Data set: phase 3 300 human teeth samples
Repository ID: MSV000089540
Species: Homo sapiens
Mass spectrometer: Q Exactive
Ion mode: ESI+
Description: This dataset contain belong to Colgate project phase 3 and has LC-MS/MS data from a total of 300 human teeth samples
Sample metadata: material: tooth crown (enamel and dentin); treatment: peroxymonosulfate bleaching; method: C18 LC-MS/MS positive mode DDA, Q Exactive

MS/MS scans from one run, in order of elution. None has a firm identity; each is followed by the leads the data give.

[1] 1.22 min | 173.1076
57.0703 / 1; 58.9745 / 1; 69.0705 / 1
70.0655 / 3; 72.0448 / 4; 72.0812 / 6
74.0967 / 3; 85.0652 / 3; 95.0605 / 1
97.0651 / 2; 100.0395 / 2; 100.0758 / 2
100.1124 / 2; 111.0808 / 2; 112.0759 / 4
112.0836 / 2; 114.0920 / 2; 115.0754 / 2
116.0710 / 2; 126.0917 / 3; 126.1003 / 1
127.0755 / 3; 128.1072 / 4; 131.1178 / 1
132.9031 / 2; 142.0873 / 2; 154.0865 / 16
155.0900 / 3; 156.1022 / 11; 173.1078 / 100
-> Best ion formula, uncertain: C11H13N2+. The call may need more than this one scan.

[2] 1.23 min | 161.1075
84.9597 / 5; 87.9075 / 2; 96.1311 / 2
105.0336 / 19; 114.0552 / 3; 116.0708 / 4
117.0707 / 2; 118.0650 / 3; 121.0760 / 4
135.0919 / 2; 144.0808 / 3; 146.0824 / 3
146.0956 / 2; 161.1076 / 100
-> Best ion formula, uncertain: C10H13N2+. A better scan would help confirm this.

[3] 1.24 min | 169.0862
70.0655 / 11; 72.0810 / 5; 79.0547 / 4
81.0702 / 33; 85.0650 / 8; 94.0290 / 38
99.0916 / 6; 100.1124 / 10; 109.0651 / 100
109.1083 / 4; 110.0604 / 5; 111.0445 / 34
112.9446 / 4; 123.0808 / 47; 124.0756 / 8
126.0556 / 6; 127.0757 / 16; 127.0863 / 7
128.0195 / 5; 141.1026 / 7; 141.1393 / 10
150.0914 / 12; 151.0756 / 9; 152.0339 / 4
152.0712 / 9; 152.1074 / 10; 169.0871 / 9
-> Mass differences fit C2H2O to 127.0757, C2H4O2 to 109.0651. Small ions: 127.0757 C7H11O2+, 126.0556 C6H8NO2+, 111.0445 C6H7O2+, 110.0604 C6H8NO+, 109.0651 C7H9O+, 99.0916 C5H11N2+, 94.0290 C5H4NO+, 85.0650 C5H9O+, 81.0702 C6H9+. No formula scored well. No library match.
